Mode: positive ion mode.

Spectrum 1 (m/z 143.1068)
55.0552:16[C4H7+] 57.0708:10[C4H9+] 59.0500:2 67.0551:7[C5H7+] 69.0343:8[C4H5O+] 69.0706:5[C5H9+] 71.0500:100[C4H7O+] 73.0656:13[C4H9O+] 79.0185:5 79.0549:7[C6H7+] 81.0705:5[C6H9+] 83.0499:12[C5H7O+] 83.0864:9[C6H11+] 85.0655:51[C5H9O+] 88.0237:7 97.0288:5 97.0655:16[C6H9O+] 97.1019:16[C7H13+] 102.0223:5 107.0860:46[C8H11+] 120.0322:2 125.0237:10 125.0601:6 125.0963:33[C8H13O+] 143.1068:12[C8H15O2+ (precursor)]
Assignment: Ion C8H15O2+, likely [M+H]+ of C8H14O2; structure open. (p = 0.88). Collision energy 27.5.

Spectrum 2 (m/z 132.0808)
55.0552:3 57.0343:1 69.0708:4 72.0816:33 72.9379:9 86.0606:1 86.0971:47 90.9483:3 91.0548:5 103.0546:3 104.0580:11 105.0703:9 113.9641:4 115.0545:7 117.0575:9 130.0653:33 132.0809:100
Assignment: The ion is C9H10N+. Collision energy 27.5.

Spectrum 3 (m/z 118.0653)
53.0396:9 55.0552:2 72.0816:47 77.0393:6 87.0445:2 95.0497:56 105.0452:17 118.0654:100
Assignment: Tentative composition C8H8N+. This spectrum alone may not be enough to confirm it. Much of the strong signal is not assigned to this ion. Collision energy 27.5.

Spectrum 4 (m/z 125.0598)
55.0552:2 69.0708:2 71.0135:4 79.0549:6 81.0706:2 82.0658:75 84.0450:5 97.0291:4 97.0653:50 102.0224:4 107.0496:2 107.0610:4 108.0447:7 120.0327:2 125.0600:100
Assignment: Ion C7H9O2+, likely [M+H]+ of C7H8O2; structure open. Collision energy 27.5.

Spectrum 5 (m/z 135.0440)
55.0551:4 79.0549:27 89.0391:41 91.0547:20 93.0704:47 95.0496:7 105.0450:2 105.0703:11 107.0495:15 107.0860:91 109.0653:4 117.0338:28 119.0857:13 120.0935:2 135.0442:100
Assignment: Ion C8H7O2+, likely [M+H]+ of C8H6O2; structure open. Collision energy 27.5.

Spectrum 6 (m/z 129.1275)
55.0552:15[C4H7+] 57.0708:5[C4H9+] 69.0707:100[C5H9+] 83.0863:9[C6H11+] 111.1171:5[C8H15+]
Assignment: Ion C8H17O+, likely [M+H]+ of C8H16O; structure open. (p = 0.86). Collision energy 27.5.

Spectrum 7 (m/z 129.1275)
55.0552:15[C4H7+] 57.0708:5[C4H9+] 69.0707:100[C5H9+] 83.0863:9[C6H11+] 111.1171:5[C8H15+]
Assignment: Ion C8H17O+, likely [M+H]+ of C8H16O; structure open. (p = 0.86). Collision energy 27.5.

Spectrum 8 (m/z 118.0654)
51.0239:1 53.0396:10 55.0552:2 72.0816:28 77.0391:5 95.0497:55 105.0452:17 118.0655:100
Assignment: Tentative composition C8H8N+. This spectrum alone may not be enough to confirm it. Collision energy 27.5.

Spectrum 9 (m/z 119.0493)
55.0552:11 65.0395:7[C5H5+] 83.0499:7 91.0548:100[C7H7+] 119.0494:52[C8H7O+ (precursor)]
Assignment: Tentative composition C8H7O+. (p = 0.84). Collision energy 27.5.
Candidates, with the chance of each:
  Benzofuran, c1ccc2occc2c1 as [M+H]+: 27%
  Phenylacetic acid, O=C(O)Cc1ccccc1 as [M+H-H2O]+: 5%
  Isobenzofuran, c1ccc2cocc2c1 as [M+H]+: 3%
  not listed: 65%

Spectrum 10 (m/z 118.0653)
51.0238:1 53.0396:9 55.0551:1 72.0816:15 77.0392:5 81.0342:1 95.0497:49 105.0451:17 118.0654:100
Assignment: Tentative composition C8H8N+. This spectrum alone may not be enough to confirm it. Collision energy 27.5.

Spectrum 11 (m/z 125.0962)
55.0188:4[C3H3O+] 55.0552:22[C4H7+] 67.0551:3 69.0344:17[C4H5O+] 69.0705:4[C5H9+] 79.0550:32[C6H7+] 81.0707:28[C6H9+] 82.0658:26 83.0499:50[C5H7O+] 83.0861:9[C6H11+] 91.0497:2 91.0544:13[C7H7+] 93.0341:2 97.0289:17 97.0652:13[C6H9O+] 97.0845:7 97.1009:2 102.0225:8 105.0702:8 107.0609:2 107.0860:75[C8H11+] 109.0651:4[C7H9O+] 113.0431:7 120.0327:2 125.0963:100[C8H13O+ (precursor)]
Assignment: Ion C8H13O+, likely [M+H]+ of C8H12O; structure open. (p = 0.76). Collision energy 27.5.
Candidates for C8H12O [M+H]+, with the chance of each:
  2,4-dimethylcyclohex-2-en-1-one, CC1=CC(C)CCC1=O: 11%
  3,4-dimethylcyclohex-2-en-1-one, CC1=CC(=O)CCC1C: 7%
  1-(5-methylcyclopenten-1-yl)ethanone, CC(=O)C1=CCCC1C: 3%
  2,3-Dimethyl-2-cyclohexen-1-one, CC1=C(C)C(=O)CCC1: 3%
  not listed: 76%

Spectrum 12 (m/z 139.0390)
56.9657:4 65.0394:2 121.0286:100[C7H5O2+] 139.0391:8[C7H7O3+ (precursor)]
Assignment: [M+H]+ of C7H6O3; best candidate, uncertain: Salicylic acid, O=C(O)c1ccccc1O. (p = 0.57). Collision energy 27.5.
Candidates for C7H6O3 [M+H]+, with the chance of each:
  Salicylic acid, O=C(O)c1ccccc1O: 57%
  4-oxocyclohexa-1,5-diene-1-carboxylic acid, O=C1C=CC(C(=O)O)=CC1: 4%
  not listed: 39%

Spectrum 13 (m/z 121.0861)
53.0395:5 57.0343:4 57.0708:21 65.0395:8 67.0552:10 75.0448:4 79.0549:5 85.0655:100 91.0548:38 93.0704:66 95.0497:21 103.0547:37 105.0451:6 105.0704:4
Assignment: Ion C5H13O3+, likely [M+H]+ of C5H12O3; structure open. Collision energy 27.5.

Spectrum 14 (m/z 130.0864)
56.0504:3 60.0566:2 70.0659:26[C4H8N+] 71.0500:4[C4H7O+] 84.0451:80[C4H6NO+] 84.0815:100[C5H10N+] 85.0291:2 112.0872:4 130.0865:41[C6H12NO2+ (precursor)]
Assignment: [M+H]+ of C6H11NO2; best candidate, uncertain: Pipecolic acid, O=C(O)C1CCCCN1. Likely class: Carboxylic acids and derivatives. (p = 0.69). Collision energy 27.5.
Candidates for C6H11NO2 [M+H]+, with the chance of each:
  Pipecolic acid, O=C(O)C1CCCCN1: 69%
  not listed: 31%

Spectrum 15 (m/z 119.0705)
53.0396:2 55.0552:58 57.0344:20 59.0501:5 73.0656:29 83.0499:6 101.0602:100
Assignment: Mass differences fit H2O to 101.0602, CH2O2 to 73.0656, CH2O2 + H2O to 55.0552. By mass alone: 101.0602 C5H9O2+. Formula: undetermined. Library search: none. Collision energy 27.5.

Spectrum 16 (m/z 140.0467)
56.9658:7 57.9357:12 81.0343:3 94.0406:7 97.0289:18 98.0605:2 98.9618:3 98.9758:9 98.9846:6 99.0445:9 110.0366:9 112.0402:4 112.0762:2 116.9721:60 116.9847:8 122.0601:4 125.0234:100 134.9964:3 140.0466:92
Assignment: By mass alone: 125.0234 C6H5O3+, 99.0445 C5H7O2+, 97.0289 C5H5O2+. Formula: undetermined. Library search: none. Collision energy 27.5.

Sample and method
Species named by the depositors: Coptis chinensis
Mass spectrometer: Q Exactive
Project: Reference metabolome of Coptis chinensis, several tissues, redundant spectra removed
